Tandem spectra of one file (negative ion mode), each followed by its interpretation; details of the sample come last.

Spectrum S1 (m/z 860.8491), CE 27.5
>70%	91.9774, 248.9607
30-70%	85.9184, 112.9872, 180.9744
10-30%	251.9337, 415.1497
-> Likely salt cluster ion: C13H9O22F6Na10-. Estimated probability 0.54. Eluted at 23.1 min.

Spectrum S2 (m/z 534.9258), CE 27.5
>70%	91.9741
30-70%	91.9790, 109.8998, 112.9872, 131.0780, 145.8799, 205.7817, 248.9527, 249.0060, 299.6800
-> Likely inorganic or metal-containing ion. Estimated probability 0.65. Eluted at 24.1 min.

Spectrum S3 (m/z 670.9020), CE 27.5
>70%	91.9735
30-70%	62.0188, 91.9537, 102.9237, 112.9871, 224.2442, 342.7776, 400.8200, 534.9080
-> Likely inorganic or metal-containing ion. Estimated probability 0.65. Eluted at 23.9 min.

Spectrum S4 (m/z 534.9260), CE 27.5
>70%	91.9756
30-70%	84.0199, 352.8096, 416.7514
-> Likely inorganic or metal-containing ion. Estimated probability 0.65. Eluted at 25.2 min.

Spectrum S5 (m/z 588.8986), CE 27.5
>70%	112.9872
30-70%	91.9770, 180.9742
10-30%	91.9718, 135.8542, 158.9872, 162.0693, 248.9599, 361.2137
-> Likely inorganic or metal-containing ion. Estimated probability 0.80. Eluted at 23.3 min.

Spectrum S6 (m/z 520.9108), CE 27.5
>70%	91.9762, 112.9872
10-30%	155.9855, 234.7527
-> Likely inorganic or metal-containing ion. Estimated probability 0.65. Eluted at 25.1 min.

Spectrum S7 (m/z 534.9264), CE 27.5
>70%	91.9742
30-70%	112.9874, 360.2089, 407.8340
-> Likely inorganic or metal-containing ion. Estimated probability 0.65. Eluted at 23.8 min.

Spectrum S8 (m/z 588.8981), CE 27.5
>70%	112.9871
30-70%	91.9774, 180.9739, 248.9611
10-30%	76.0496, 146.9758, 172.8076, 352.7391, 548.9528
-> Likely inorganic or metal-containing ion. Estimated probability 0.80. Eluted at 24.0 min.

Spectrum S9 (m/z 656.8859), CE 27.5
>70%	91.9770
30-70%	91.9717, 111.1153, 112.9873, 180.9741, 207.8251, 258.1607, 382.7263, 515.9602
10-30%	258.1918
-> Likely inorganic or metal-containing ion. Estimated probability 0.65. Eluted at 24.9 min.

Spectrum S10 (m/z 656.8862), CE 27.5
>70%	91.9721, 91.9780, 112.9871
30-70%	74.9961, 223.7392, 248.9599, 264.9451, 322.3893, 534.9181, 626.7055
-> Likely inorganic or metal-containing ion. Estimated probability 0.80. Eluted at 22.8 min.

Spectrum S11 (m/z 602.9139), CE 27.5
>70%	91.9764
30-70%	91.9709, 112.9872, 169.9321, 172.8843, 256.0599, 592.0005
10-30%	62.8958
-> Likely inorganic or metal-containing ion. Estimated probability 0.65. Eluted at 24.7 min.

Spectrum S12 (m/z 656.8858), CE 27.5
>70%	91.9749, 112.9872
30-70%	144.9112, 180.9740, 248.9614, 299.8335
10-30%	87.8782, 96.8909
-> Likely inorganic or metal-containing ion. Estimated probability 0.80. Eluted at 24.2 min.

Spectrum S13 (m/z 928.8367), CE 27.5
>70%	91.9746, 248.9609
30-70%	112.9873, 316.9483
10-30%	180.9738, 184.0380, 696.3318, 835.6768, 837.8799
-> Likely salt cluster ion: C14H14O28Na13-. Estimated probability 0.69. Eluted at 24.4 min.

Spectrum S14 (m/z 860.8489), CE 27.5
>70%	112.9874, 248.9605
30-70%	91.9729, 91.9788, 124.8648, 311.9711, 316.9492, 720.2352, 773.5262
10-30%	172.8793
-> Likely salt cluster ion: C13H13O26Na12-. Estimated probability 0.59. Eluted at 23.9 min.

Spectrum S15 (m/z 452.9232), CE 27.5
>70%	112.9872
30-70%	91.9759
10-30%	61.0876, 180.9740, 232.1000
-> Likely inorganic or metal-containing ion. Estimated probability 0.65. Eluted at 24.2 min.

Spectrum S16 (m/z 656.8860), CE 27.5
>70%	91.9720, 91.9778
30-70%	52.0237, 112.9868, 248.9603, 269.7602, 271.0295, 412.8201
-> Likely inorganic or metal-containing ion. Estimated probability 0.80. Eluted at 23.5 min.

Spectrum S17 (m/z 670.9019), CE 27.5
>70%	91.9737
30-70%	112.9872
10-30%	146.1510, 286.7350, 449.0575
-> Likely inorganic or metal-containing ion. Estimated probability 0.65. Eluted at 24.9 min.

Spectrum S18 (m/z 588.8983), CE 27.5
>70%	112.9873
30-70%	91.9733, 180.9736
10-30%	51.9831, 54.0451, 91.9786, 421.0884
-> Likely inorganic or metal-containing ion. Estimated probability 0.80. Eluted at 25.7 min.

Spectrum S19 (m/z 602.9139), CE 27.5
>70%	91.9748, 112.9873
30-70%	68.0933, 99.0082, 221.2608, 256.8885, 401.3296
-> Likely inorganic or metal-containing ion. A better scan would help confirm this. Estimated probability 0.78. Eluted at 25.1 min.

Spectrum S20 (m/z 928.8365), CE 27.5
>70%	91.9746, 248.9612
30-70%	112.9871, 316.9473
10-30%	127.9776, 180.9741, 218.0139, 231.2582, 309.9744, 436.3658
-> Likely salt cluster ion: C14H14O28Na13-. Estimated probability 0.69. Eluted at 25.5 min.

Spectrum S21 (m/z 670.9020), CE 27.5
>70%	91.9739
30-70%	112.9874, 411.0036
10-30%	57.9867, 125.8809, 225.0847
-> Likely inorganic or metal-containing ion. Estimated probability 0.65. Eluted at 22.8 min.

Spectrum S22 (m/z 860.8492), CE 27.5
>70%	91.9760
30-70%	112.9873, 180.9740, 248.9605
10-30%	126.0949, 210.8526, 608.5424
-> Likely salt cluster ion: C13H9O22F6Na10-. Estimated probability 0.54. Eluted at 24.9 min.

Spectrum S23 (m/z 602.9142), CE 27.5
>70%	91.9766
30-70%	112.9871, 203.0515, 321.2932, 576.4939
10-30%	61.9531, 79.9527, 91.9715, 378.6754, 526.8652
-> Likely inorganic or metal-containing ion. Estimated probability 0.65. Eluted at 25.8 min.

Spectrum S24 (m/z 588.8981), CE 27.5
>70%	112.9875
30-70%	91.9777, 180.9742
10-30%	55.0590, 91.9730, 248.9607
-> Likely inorganic or metal-containing ion. Estimated probability 0.80. Eluted at 25.1 min.

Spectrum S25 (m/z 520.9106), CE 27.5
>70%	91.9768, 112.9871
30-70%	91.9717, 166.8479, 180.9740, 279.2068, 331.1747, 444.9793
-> Likely inorganic or metal-containing ion. Estimated probability 0.80. Eluted at 24.0 min.

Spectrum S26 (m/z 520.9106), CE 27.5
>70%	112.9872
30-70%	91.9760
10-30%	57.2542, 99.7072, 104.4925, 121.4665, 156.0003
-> Likely inorganic or metal-containing ion. A better scan would help confirm this. Estimated probability 0.78. Eluted at 23.3 min.

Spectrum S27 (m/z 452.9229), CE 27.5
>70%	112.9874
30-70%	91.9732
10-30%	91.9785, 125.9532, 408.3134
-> Likely inorganic or metal-containing ion. Estimated probability 0.65. Eluted at 23.3 min.

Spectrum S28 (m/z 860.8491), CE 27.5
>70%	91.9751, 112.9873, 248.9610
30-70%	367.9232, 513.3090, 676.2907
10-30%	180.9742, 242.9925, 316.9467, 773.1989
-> Likely salt cluster ion: C13H13O26Na12-. Estimated probability 0.58. Eluted at 24.2 min.

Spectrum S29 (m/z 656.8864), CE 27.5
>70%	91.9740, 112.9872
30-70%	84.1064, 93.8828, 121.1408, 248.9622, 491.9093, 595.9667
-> Likely inorganic or metal-containing ion. Estimated probability 0.65. Eluted at 25.6 min.

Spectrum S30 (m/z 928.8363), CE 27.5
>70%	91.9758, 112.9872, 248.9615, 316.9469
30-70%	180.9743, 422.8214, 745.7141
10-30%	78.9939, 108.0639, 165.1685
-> Likely salt cluster ion: C14H14O28Na13-. Estimated probability 0.69. Eluted at 24.9 min.

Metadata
Acquired on: Thermo Q Exactive Orbitrap
Sample: run type: blank
Title: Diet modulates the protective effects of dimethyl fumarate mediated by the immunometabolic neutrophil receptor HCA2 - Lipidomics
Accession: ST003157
